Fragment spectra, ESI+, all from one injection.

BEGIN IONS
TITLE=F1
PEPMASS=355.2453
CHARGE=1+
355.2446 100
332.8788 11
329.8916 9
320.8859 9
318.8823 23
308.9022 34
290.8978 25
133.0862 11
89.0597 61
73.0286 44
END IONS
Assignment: Small ions: 133.0862 C6H13O3+, 89.0597 C4H9O2+, 73.0286 C3H5O2+. Possible markers: 133.0862 (polyethylene glycol unit), 89.0597 (polyethylene glycol unit). Formula: undetermined. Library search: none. RT 2.0 min.

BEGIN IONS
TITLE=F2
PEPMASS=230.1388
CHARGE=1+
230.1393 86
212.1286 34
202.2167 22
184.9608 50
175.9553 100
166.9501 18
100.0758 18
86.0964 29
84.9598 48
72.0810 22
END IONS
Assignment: Tentative composition C11H20NO4+. This scan alone may not settle the call. RT 2.1 min.

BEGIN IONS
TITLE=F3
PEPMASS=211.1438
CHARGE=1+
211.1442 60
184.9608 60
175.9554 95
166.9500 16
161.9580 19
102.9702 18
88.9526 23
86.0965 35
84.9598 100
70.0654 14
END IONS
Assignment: Ion formula C11H19N2O2+; adduct and structure open. This scan alone may not settle the call. Much of the strong signal is not assigned to this ion. RT 2.1 min.

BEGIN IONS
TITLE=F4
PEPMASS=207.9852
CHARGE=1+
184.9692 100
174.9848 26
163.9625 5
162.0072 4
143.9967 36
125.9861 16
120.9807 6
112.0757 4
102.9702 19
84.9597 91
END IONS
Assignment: Reads as inorganic or metal-containing ion. RT 2.1 min.

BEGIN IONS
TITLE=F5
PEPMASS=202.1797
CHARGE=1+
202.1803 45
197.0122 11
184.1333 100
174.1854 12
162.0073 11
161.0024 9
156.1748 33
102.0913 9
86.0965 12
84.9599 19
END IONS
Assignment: Ion C11H24NO2+, likely [M+H]+ of C11H23NO2; structure open. Much of the strong signal is not assigned to this ion. RT 2.1 min.

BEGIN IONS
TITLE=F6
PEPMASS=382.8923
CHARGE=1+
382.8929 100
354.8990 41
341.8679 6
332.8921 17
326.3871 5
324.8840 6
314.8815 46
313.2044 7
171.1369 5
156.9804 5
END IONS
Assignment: Reads as inorganic or metal-containing ion. This scan alone may not settle the call. RT 1.8 min.

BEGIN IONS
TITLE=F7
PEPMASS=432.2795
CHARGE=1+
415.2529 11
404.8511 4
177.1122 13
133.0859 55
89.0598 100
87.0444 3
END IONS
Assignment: [M+NH4]+ of C18H38O10, probably Nonaethylene glycol, OCCOCCOCCOCCOCCOCCOCCOCCOCCO. RT 2.1 min.
Ranked candidates for C18H38O10 [M+NH4]+: Nonaethylene glycol, OCCOCCOCCOCCOCCOCCOCCOCCOCCO (0.87); something else (0.13)
Assigned peaks: 89.0598: C4H9O2+; 133.0859: C6H13O3+; 177.1122: C8H17O4+; 415.2529: C18H39O10+ loss of NH3

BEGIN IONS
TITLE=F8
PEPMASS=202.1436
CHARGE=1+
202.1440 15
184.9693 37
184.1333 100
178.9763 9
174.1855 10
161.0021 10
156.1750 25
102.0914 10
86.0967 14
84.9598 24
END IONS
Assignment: Tentative composition C10H20NO3+. RT 1.8 min.
Assigned peaks: 86.0967: C5H12N+; 102.0914: C5H12NO+; 184.1333: C10H18NO2+ loss of H2O; 202.1440: C10H20NO3+ precursor

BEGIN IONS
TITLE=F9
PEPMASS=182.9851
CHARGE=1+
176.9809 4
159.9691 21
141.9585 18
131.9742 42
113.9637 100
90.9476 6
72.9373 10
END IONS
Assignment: Reads as inorganic or metal-containing ion. RT 2.2 min.

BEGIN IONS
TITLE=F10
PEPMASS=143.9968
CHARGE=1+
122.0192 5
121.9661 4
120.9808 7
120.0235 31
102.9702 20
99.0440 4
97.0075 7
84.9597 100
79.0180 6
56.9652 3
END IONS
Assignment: Reads as inorganic or metal-containing ion. This scan alone may not settle the call. RT 1.9 min.

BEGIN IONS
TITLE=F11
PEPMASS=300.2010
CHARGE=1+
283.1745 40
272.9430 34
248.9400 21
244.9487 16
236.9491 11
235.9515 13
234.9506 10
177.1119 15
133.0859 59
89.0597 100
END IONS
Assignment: Tentative composition C12H30NO7+. RT 1.9 min.
Ranked candidates for C12H26O7 [M+NH4]+: Hexaethylene glycol, OCCOCCOCCOCCOCCOCCO (0.30); something else (0.70)
Assigned peaks: 89.0597: C4H9O2+; 133.0859: C6H13O3+; 283.1745: C12H27O7+ loss of NH3

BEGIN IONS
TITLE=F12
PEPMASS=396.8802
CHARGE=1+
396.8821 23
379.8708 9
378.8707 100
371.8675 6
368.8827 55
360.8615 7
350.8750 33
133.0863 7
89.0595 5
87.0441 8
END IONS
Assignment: Reads as inorganic or metal-containing ion. RT 2.0 min.

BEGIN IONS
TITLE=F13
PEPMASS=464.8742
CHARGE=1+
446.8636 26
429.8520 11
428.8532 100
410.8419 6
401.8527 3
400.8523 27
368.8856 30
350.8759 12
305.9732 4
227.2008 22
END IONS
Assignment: Reads as inorganic or metal-containing ion. RT 1.8 min.

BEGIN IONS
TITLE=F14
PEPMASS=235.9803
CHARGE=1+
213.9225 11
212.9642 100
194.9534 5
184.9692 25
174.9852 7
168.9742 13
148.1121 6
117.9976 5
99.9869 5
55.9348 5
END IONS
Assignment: Reads as inorganic or metal-containing ion. RT 2.1 min.

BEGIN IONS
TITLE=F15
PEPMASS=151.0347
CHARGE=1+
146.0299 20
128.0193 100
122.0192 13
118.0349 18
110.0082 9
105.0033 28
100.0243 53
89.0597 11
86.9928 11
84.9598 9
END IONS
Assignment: Likely magnesium adduct ion: MgC5H7N2O2+. This scan alone may not settle the call. RT 1.8 min.

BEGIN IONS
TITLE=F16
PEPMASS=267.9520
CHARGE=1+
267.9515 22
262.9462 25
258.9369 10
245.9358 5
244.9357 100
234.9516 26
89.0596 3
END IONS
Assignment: Reads as inorganic or metal-containing ion. RT 1.9 min.

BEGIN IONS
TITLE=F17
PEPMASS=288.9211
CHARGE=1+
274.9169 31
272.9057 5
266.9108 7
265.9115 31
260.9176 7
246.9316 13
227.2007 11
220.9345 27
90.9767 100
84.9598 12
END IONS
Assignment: Reads as inorganic or metal-containing ion. RT 1.9 min.

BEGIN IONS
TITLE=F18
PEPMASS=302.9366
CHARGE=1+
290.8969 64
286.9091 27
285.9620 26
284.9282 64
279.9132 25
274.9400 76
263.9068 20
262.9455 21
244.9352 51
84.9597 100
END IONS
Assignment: Reads as inorganic or metal-containing ion. RT 1.9 min.

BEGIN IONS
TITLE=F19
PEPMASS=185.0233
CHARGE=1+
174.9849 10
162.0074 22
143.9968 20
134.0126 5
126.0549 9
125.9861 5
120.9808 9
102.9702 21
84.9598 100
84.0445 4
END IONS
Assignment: Likely calcium adduct ion: CaC5H9N2O3+. RT 1.9 min.

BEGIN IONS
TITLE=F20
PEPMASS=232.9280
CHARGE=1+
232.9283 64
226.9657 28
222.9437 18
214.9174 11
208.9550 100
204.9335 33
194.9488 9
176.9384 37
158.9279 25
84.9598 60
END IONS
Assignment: Reads as inorganic or metal-containing ion. RT 1.9 min.

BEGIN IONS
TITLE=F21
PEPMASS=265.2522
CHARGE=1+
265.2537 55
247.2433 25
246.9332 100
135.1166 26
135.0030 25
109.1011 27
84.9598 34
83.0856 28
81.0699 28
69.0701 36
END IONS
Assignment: Ion formula C18H33O+; adduct and structure open. This scan alone may not settle the call. RT 1.8 min.
Assigned peaks: 69.0701: C5H9+; 81.0699: C6H9+; 83.0856: C6H11+; 109.1011: C8H13+; 135.1166: C10H15+; 265.2537: C18H33O+ precursor

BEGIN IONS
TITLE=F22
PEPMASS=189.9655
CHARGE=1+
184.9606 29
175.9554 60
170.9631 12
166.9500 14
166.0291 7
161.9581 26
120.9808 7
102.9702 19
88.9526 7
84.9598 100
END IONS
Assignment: Reads as inorganic or metal-containing ion. RT 1.9 min.

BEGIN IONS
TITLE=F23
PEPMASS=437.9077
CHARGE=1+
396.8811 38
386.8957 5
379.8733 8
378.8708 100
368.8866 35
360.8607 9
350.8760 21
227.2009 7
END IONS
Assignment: Reads as inorganic or metal-containing ion. RT 2.0 min.

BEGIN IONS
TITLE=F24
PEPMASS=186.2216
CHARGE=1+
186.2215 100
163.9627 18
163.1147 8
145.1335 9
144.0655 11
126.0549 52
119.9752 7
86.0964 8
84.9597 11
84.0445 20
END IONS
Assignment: Tentative composition C12H28N+. Much of the strong signal is not assigned to this ion. RT 2.2 min.

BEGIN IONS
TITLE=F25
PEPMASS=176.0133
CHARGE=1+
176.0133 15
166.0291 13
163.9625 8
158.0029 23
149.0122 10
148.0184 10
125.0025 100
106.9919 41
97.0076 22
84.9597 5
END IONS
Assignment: Likely calcium adduct ion: CaC6H6N3O+. RT 2.0 min.

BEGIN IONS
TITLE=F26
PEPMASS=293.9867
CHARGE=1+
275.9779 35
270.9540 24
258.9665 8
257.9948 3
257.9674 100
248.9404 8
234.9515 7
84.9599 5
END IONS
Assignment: Reads as inorganic or metal-containing ion. RT 2.0 min.

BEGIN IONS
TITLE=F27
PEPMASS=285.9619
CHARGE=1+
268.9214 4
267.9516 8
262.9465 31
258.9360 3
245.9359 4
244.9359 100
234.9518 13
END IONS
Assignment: Reads as inorganic or metal-containing ion. RT 1.9 min.

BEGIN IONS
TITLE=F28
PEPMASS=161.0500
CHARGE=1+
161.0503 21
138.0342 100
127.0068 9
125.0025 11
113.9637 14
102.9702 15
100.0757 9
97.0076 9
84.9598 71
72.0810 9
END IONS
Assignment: Small ions: 100.0757 C5H10NO+. Formula: undetermined. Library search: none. RT 1.9 min.

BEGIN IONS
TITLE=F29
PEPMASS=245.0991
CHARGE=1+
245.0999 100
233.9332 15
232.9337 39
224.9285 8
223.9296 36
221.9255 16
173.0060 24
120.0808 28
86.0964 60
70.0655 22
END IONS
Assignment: Small ions: 120.0808 C8H10N+, 86.0964 C5H12N+. Possible markers: 120.0808 (phenylalanine immonium), 86.0964 (leucine or isoleucine immonium). Formula: undetermined. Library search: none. RT 2.1 min.

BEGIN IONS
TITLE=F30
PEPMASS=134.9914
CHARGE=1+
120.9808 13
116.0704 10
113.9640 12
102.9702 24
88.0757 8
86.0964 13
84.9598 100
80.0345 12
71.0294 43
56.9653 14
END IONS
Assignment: Reads as inorganic or metal-containing ion. This scan alone may not settle the call. RT 2.2 min.

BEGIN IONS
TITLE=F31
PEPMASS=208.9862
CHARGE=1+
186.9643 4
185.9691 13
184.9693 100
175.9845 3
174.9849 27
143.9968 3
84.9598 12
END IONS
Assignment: Reads as inorganic or metal-containing ion. RT 1.9 min.

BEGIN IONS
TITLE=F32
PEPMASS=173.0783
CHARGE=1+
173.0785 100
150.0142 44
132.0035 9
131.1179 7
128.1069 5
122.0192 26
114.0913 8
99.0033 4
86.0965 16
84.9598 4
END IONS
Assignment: Formula: undetermined. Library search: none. RT 2.0 min.

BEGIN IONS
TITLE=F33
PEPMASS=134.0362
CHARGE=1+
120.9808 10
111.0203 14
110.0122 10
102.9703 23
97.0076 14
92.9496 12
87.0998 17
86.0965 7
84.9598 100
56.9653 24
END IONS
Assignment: Likely calcium adduct ion: CaC2H10N2O2+. RT 1.8 min.

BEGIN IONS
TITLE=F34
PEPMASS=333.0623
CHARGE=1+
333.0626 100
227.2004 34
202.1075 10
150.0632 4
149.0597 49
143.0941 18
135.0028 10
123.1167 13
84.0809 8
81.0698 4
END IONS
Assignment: Ion formula C12H14N4NaO4S+; adduct and structure open. Another ion of the same compound would help confirm this. RT 2.2 min.

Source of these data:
Mass spectrometer: Q Exactive
Study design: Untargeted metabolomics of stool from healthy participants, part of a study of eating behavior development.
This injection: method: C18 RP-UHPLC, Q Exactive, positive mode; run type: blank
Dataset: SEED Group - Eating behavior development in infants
